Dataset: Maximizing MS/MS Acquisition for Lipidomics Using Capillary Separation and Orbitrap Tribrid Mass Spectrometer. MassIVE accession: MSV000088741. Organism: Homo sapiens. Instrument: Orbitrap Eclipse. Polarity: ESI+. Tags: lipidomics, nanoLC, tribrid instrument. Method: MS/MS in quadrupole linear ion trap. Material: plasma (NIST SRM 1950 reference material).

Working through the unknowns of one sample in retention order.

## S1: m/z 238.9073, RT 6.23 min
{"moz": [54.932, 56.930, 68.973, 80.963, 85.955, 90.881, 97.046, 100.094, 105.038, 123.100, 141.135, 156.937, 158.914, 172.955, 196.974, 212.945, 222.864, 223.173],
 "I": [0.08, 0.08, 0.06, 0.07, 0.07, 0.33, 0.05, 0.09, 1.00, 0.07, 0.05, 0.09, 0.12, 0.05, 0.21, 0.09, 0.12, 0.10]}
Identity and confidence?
Reads as inorganic or metal-containing ion.

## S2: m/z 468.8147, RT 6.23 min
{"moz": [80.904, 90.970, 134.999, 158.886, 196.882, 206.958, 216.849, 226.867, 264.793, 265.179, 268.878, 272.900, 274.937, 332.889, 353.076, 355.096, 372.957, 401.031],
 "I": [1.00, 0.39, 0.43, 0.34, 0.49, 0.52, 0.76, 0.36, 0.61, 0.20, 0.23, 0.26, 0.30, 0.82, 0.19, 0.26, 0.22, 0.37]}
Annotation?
Reads as inorganic or metal-containing ion.

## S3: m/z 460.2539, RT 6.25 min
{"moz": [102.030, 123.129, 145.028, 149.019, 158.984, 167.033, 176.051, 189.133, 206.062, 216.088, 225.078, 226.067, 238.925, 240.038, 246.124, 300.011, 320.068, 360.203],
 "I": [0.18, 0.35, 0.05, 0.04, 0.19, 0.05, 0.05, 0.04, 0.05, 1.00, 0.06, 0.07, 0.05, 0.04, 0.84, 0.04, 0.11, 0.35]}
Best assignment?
Ion formula probably C22H38NO9+. This scan alone may not settle the call.

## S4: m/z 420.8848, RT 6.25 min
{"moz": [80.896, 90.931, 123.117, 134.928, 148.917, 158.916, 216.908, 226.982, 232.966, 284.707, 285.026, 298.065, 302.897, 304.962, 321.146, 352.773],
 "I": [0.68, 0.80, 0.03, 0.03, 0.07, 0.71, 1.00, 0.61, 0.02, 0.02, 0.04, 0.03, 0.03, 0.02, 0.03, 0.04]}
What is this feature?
Reads as inorganic or metal-containing ion.

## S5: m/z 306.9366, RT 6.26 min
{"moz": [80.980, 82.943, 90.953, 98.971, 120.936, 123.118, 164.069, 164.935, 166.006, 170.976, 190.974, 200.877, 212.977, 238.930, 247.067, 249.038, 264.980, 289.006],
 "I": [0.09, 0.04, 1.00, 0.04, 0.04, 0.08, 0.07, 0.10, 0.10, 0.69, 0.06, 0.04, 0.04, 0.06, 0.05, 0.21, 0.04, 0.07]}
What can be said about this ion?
Reads as inorganic or metal-containing ion.

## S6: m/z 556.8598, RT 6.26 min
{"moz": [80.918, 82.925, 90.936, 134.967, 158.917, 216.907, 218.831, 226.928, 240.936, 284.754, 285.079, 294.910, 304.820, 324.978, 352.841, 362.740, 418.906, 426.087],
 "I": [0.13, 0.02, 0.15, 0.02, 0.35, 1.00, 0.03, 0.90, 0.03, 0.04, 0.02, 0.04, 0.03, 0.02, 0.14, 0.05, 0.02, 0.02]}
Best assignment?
Reads as inorganic or metal-containing ion.

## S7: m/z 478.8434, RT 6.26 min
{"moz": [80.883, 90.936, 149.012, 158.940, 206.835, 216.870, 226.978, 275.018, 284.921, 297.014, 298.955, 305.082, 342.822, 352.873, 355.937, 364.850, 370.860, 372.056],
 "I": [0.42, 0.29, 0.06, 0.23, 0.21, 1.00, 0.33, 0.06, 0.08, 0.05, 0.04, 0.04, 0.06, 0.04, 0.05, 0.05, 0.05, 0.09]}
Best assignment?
Reads as inorganic or metal-containing ion.

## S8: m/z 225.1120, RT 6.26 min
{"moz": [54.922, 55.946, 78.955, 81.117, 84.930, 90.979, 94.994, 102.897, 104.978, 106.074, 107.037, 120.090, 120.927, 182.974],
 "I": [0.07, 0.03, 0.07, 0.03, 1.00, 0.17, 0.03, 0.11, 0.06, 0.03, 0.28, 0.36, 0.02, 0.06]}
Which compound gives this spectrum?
Ion formula C12H17O4+; adduct and structure open. This scan alone may not settle the call. Much of the strong signal is not assigned to this ion.
